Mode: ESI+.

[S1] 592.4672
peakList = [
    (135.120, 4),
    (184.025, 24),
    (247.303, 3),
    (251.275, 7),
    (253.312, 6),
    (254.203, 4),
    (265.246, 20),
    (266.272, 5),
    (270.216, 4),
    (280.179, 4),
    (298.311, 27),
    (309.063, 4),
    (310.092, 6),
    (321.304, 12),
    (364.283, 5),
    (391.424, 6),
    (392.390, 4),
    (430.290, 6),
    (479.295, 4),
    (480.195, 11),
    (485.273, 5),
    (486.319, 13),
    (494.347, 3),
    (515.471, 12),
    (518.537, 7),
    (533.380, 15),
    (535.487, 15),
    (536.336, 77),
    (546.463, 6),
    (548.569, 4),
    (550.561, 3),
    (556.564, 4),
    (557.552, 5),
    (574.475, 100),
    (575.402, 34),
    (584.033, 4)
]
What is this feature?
Ion formula C32H67NO6P+; adduct and structure open. A better scan would help confirm this. RT 1895 s.

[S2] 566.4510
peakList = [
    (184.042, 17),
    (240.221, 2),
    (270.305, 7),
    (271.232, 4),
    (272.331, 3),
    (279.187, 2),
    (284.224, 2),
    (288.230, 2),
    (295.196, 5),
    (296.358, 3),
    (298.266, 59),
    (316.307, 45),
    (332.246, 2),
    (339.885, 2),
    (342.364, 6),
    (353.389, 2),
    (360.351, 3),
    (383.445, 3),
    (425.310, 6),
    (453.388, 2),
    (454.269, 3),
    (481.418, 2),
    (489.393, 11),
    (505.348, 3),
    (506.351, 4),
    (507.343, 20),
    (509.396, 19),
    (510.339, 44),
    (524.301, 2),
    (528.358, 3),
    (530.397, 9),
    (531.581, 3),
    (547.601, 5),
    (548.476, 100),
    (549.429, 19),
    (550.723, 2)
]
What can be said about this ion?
Tentative composition C30H65NO6P+. A better scan would help confirm this. RT 1907 s.

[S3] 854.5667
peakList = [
    (184.006, 100),
    (524.313, 2),
    (552.456, 2),
    (570.385, 4),
    (591.426, 3),
    (636.554, 7, "C39H74NO5+"),
    (655.590, 75),
    (669.578, 14, "C44H77O4+"),
    (676.585, 2),
    (794.612, 4),
    (819.714, 2),
    (835.691, 4),
    (836.630, 30),
    (837.554, 7)
]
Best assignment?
Tentative composition C50H81NO8P+. A better scan would help confirm this. (p = 0.65). RT 1910 s.

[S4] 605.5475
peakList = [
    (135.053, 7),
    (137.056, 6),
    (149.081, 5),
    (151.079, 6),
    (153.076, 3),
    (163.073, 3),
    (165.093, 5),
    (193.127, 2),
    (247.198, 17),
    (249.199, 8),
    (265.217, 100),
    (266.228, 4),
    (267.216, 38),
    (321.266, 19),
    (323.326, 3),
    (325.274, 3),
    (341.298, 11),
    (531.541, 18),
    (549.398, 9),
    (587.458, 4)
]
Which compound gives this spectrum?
Ion formula C39H73O4+; adduct and structure open. A better scan would help confirm this. RT 1881 s.

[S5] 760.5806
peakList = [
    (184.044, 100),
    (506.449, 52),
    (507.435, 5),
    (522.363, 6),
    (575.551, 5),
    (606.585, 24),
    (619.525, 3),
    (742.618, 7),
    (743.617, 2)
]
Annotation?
Ion formula C42H83NO8P+; adduct and structure open. RT 1901 s.

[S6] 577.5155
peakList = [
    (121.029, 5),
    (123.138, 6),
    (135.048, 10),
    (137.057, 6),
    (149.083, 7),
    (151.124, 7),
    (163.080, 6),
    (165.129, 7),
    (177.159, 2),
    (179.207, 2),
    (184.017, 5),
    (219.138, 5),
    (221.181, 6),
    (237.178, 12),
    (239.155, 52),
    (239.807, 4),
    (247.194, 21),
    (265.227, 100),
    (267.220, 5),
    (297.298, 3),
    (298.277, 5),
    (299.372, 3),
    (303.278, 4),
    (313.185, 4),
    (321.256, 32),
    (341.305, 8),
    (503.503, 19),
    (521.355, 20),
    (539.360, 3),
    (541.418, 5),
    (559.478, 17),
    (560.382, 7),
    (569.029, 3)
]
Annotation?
Tentative composition C37H69O4+. A better scan would help confirm this. RT 1938 s.

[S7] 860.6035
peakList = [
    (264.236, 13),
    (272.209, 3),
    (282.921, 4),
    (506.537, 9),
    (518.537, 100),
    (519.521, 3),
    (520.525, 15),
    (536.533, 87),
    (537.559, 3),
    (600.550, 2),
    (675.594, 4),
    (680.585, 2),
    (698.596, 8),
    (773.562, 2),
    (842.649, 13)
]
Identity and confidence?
Ion formula C46H86NO13+; adduct and structure open. A better scan would help confirm this. RT 1929 s.

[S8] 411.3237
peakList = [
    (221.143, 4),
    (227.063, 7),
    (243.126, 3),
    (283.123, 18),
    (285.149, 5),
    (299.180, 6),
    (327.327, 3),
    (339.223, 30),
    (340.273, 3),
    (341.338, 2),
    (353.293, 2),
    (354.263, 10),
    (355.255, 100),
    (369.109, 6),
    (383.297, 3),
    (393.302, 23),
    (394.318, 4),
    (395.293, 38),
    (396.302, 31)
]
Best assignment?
Tentative composition C28H43O2+. A better scan would help confirm this. Much of the strong signal is not assigned to this ion. RT 1904 s.

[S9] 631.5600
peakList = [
    (135.069, 3),
    (149.060, 3),
    (163.179, 4),
    (175.123, 3),
    (177.181, 2),
    (189.145, 3),
    (191.100, 3),
    (247.189, 3),
    (249.223, 3),
    (265.223, 10),
    (267.178, 7),
    (271.218, 2),
    (273.204, 9, "C15H29O4+"),
    (275.299, 3),
    (289.277, 2),
    (291.214, 14),
    (293.209, 13, "C18H29O3+"),
    (321.334, 4),
    (329.263, 3),
    (339.273, 2),
    (341.268, 100, "C20H37O4+"),
    (342.253, 19, "C23H34O2+•"),
    (343.280, 10),
    (345.219, 5),
    (346.293, 9),
    (347.266, 20),
    (348.307, 3),
    (349.256, 5),
    (395.353, 2),
    (475.397, 2),
    (557.633, 10),
    (575.443, 12),
    (595.564, 3),
    (596.412, 3),
    (613.456, 17),
    (614.411, 6)
]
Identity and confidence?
Tentative composition C41H75O4+. RT 1891 s.

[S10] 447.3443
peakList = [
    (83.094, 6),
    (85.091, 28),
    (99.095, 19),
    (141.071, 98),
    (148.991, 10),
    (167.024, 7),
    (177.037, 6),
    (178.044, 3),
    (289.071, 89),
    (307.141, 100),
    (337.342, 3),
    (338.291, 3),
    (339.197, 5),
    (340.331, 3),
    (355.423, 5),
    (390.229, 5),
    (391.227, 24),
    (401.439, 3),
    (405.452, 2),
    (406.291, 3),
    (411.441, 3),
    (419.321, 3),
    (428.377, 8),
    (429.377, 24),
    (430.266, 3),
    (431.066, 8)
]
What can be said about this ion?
Tentative composition C28H47O4+. A better scan would help confirm this. Much of the strong signal is not assigned to this ion. RT 1879 s.

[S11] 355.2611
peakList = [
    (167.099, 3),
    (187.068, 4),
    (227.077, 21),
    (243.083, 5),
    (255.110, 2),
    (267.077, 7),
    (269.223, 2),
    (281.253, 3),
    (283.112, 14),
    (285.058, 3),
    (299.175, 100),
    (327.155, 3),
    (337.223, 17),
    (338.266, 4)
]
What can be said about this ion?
Tentative composition C24H35O2+. A better scan would help confirm this. Much of the strong signal is not assigned to this ion. RT 1902 s.

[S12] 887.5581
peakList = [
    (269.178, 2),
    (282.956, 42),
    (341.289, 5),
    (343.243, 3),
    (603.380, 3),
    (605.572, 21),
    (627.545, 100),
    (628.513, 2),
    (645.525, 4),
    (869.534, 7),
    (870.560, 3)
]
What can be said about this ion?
A weak lead: PI 38:4, C47H83O13P, [M+H]+. A better scan would help confirm this. (p = 0.60). RT 1877 s.

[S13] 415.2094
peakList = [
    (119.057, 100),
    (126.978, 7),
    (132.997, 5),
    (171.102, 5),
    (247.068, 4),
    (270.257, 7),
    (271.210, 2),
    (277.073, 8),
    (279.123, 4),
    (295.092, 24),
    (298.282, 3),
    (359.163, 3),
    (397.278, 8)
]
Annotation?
Tentative composition C24H31O6+. A better scan would help confirm this. Much of the strong signal is not assigned to this ion. RT 1895 s.

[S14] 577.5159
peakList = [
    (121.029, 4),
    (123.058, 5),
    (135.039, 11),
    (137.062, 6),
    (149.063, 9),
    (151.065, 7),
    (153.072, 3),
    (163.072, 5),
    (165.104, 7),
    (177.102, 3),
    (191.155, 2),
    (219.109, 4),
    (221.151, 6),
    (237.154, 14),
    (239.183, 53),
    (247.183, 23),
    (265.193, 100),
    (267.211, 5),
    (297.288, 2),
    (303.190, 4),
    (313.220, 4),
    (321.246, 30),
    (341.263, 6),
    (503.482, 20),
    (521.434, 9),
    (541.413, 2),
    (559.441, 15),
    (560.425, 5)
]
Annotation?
Ion formula C37H69O4+; adduct and structure open. A better scan would help confirm this. RT 1875 s.

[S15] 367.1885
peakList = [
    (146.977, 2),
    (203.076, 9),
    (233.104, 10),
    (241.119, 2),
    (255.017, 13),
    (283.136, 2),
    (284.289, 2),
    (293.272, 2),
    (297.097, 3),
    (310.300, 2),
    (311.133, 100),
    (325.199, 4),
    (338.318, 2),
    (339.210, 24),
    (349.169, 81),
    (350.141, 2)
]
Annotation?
Ion formula C23H27O4+; adduct and structure open. A better scan would help confirm this. Much of the strong signal is not assigned to this ion. RT 1886 s.

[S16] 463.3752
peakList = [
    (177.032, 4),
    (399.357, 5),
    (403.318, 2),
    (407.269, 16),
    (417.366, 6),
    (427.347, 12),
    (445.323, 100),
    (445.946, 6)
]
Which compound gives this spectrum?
Ion formula C29H51O4+; adduct and structure open. A better scan would help confirm this. Much of the strong signal is not assigned to this ion. RT 1878 s.

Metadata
Source: Homo sapiens
Mass spectrometer: LTQ Orbitrap Velos
Preparation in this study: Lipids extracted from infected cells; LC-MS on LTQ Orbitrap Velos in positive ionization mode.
Strain: 2B4
Treatment: icSARS-CoV delta ORF6 mutant infection
Method: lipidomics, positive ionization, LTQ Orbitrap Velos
Dose: MOI 5
Material: cells
Time: 36 h post-infection
Dataset: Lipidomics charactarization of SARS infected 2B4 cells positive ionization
